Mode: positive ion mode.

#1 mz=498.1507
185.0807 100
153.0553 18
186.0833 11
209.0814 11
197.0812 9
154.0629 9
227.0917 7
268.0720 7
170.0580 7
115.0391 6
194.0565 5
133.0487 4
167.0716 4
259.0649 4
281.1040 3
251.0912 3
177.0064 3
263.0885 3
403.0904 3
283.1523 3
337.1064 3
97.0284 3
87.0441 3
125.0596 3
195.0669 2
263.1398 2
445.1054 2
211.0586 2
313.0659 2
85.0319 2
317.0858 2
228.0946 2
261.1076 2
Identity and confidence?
Ion formula probably C19H29N3NaO9S+. Another ion of the same compound would help confirm this. Observed at 153 s.
Peak formulas, by exact mass: 227.0917 C11H15O5+; 209.0814 C11H13O4+; 197.0812 C10H13O4+; 194.0565 C8H8N3O3+; 185.0807 C9H13O4+; 170.0580 C9H9NNaO+; 167.0716 C9H11O3+; 154.0629 C9H9NNa+; 153.0553 C8H9O3+; 115.0391 C5H7O3+

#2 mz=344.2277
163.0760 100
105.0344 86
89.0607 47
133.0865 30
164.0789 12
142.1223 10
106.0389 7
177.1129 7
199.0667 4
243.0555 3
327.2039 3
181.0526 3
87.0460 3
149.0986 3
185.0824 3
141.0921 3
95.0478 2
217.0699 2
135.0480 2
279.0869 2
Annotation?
Likely heptaethylene glycol, OCCOCCOCCOCCOCCOCCOCCO (C14H30O8, [M+NH4]+). Class: Organooxygen compounds. Observed at 158 s.
Peak formulas, by exact mass: 177.1129 C8H17O4+ from *CCOCCOCCOCCO; 163.0760 C10H11O2+; 133.0865 C6H13O3+ from *CCOCCOCCO; 105.0344 C7H5O+; 89.0607 C4H9O2+ from *CCOCCO
Structure candidates for C14H30O8 [M+NH4]+, most likely first: heptaethylene glycol, OCCOCCOCCOCCOCCOCCOCCO: 88%; something else: 12%

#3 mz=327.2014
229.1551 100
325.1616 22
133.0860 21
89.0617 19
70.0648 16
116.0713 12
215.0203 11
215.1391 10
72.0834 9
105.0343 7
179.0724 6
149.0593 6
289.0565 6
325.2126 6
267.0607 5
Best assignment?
Low-mass fragments fit 116.0713 C5H10NO2+, 70.0648 C4H8N+. Observed at 159 s.

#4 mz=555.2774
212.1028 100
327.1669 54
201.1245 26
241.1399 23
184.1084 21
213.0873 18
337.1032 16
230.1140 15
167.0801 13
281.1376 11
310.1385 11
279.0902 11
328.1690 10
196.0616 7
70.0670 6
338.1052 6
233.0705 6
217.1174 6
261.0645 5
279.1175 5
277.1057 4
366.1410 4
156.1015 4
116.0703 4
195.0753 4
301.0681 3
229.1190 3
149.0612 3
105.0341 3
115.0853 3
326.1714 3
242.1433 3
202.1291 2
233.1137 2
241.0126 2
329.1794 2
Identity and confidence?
Ion C24H39N6O9+, likely [M+H]+ of C24H38N6O9; structure open. Class: Polypeptides. This scan alone may not settle the call. Observed at 160 s.
Peak formulas, by exact mass: 366.1410 C15H20N5O6+; 337.1032 C15H17N2O7+; 233.0705 C15H9N2O+; 230.1140 C9H16N3O4+; 212.1028 C9H14N3O3+; 201.1245 C9H17N2O3+; 184.1084 C8H14N3O2+; 156.1015 C8H14NO2+; 116.0703 C5H10NO2+
Structure candidates for C24H38N6O9 [M+H]+, most likely first: CCC(C)C(NC(=O)C(N)CC(=O)O)C(=O)N1CCCC1C(=O)NC(CC(N)=O)C(=O)N1CCCC1C(=O)O (in silico): 7%; CC(C)CC(NC(=O)C(N)CC(=O)O)C(=O)N1CCCC1C(=O)NC(CC(N)=O)C(=O)N1CCCC1C(=O)O (in silico): 3%; something else: 90%

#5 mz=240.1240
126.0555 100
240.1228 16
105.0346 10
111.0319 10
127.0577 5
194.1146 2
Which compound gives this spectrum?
Ion C12H18NO4+, likely [M+H]+ of C12H17NO4; structure open. Observed at 160 s.
Peak formulas, by exact mass: 240.1228 precursor; 126.0555 C6H8NO2+; 105.0346 C7H5O+

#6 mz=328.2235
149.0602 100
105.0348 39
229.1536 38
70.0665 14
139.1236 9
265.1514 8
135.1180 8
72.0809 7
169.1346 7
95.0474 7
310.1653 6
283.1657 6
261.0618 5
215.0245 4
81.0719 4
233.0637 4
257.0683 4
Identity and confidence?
Ion C16H30N3O4+, likely [M+H]+ of C16H29N3O4; structure open. This scan alone may not settle the call. Observed at 162 s.
Peak formulas, by exact mass: 283.1657 C14H23N2O4+ loss of C2H7N; 229.1536 C11H21N2O3+ loss of C5H9NO; 169.1346 C9H17N2O+; 149.0602 C9H9O2+; 139.1236 C8H15N2+; 135.1180 C10H15+; 105.0348 C7H5O+; 72.0809 C4H10N+; 70.0665 C4H8N+

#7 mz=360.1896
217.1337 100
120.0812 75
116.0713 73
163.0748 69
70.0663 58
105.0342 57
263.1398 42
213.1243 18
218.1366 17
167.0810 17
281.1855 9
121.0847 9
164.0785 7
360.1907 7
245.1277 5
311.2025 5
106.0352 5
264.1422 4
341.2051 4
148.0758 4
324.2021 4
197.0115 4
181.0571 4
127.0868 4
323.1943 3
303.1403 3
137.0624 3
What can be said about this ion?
Ion C19H26N3O4+, likely [M+H]+ of C19H25N3O4; structure open. Class: Polypeptides. This scan alone may not settle the call. Observed at 165 s.
Peak formulas, by exact mass: 360.1907 precursor; 263.1398 C14H19N2O3+ loss of C5H7NO; 245.1277 C14H17N2O2+; 217.1337 C13H17N2O+; 213.1243 C10H17N2O3+; 167.0810 C8H11N2O2+; 120.0812 C8H10N+; 116.0713 C5H10NO2+; 105.0342 C7H5O+; 70.0663 C4H8N+
Structure candidates for C19H25N3O4 [M+H]+, most likely first: Pro-Phe-Pro, O=C(NC(Cc1ccccc1)C(=O)N1CCCC1C(=O)O)C1CCCN1: 46%; Phe-Pro-Pro, NC(Cc1ccccc1)C(=O)N1CCCC1C(=O)N1CCCC1C(=O)O: 6%; something else: 48%

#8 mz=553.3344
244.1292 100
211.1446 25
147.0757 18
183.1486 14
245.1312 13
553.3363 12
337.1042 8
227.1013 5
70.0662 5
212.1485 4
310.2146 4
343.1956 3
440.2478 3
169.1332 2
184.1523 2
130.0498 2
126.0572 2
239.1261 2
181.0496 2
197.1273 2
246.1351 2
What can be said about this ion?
[M+H]+ of C26H44N6O7; a weak lead is CC(C)CC(N)C(=O)N1CCCC1C(=O)NC(C(=O)N1CCCC1C(=O)NC(CCC(N)=O)C(=O)O)C(C)C or something close to it. Observed at 173 s.
Peak formulas, by exact mass: 553.3363 precursor; 337.1042 C15H17N2O7+; 244.1292 C10H18N3O4+; 211.1446 C11H19N2O2+; 70.0662 C4H8N+
Structure candidates for C26H44N6O7 [M+H]+, most likely first: CC(C)CC(N)C(=O)N1CCCC1C(=O)NC(C(=O)N1CCCC1C(=O)NC(CCC(N)=O)C(=O)O)C(C)C: 54%; CCC(C)C(N)C(=O)N1CCCC1C(=O)NC(C(=O)N1CCCC1C(=O)NC(CCC(N)=O)C(=O)O)C(C)C (in silico): 7%; something else: 39%

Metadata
Species: Homo sapiens
Acquired on: maXis
Preparation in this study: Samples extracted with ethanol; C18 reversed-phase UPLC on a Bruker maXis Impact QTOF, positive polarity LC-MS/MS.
Material: oral cavity swab
Method: C18 RP-UPLC maXis Impact positive mode
Clinical group: healthy late preterm infant
